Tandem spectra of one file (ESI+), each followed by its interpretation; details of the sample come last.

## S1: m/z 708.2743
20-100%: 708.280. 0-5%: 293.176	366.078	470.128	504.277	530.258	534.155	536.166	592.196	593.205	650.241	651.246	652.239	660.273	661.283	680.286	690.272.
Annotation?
Neutral losses: H2O to 690.272, CO to 680.286, CH4S to 660.273. Candidate ion formulas, none certain: C41H42NO10+ 0.09. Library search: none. tR 10.3 min.

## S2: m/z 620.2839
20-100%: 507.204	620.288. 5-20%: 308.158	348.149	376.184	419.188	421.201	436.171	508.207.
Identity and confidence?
Candidate ion formulas, none certain: C35H42NO9+ 0.13. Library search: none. tR 6.3 min.

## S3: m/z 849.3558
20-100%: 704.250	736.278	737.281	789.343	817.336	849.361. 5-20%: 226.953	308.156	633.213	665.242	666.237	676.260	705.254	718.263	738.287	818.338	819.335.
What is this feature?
Neutral losses: CH4O to 817.336, C2H4O2 to 789.343. No formula scored well. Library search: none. tR 10.4 min.

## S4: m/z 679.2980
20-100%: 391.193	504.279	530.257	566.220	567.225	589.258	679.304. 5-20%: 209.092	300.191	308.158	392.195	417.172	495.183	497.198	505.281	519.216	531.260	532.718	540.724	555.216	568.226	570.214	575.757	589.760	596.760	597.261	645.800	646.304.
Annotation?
No formula scored well. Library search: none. tR 9.2 min.

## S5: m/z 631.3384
20-100%: 203.139 [C9H19N2O3+]	268.166 [C13H22N3O3+]	300.191	318.144. 5-20%: 150.056 [C8H8NO2+]	169.098 [C8H13N2O2+]	169.136 [C9H17N2O+]	185.130 [C9H17N2O2+]	187.108 [C8H15N2O3+]	197.129 [C10H17N2O2+]	204.143	233.092	235.073	282.183	283.184	286.154	301.196	302.195	304.164	319.148	332.159	334.175	399.260	429.211	500.245 [C26H34N3O7+ (loss of C5H13N3O)]	603.348 [C30H47N6O7+ (loss of CO)]	631.341 [C31H47N6O8+ (precursor)]. 0-5%: 205.098 [C11H13N2O2+].
Best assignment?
[M+H]+ of C31H46N6O8; a weak lead is Cc1ccc(C(=O)NC2C(=O)NC(C(C)C)C(=O)N3CCCC3C(=O)N(C)CC(=O)N(C)C(C(C)C)C(=O)OC2C)c(N)c1O or something close to it. Estimated probability 0.56. tR 7.9 min.
Chance of each structure for C31H46N6O8 [M+H]+: Cc1ccc(C(=O)NC2C(=O)NC(C(C)C)C(=O)N3CCCC3C(=O)N(C)CC(=O)N(C)C(C(C)C)C(=O)OC2C)c(N)c1O: 0.56; none of these: 0.44

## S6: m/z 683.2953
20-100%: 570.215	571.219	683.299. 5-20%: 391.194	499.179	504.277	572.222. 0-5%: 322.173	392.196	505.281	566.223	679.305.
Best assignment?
Candidate ion formulas, none certain: C44H43O7+ 0.12. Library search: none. tR 8.7 min.

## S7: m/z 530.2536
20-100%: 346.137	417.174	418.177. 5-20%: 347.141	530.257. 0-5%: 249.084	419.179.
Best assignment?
Candidate ion formulas, none certain: C25H40NO11+ 0.10. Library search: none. tR 7.2 min.

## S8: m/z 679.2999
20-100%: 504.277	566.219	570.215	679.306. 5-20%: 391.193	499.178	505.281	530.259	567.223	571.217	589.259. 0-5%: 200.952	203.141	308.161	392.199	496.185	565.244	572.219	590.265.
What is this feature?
No formula scored well. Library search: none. tR 8.8 min.

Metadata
Species: Streptomyces
MS platform: Bruker maXis ESI Quadrupole TOF
This injection: medium: YPM agar; extract: methanol, solid phase extraction; material: agar culture extract
Repository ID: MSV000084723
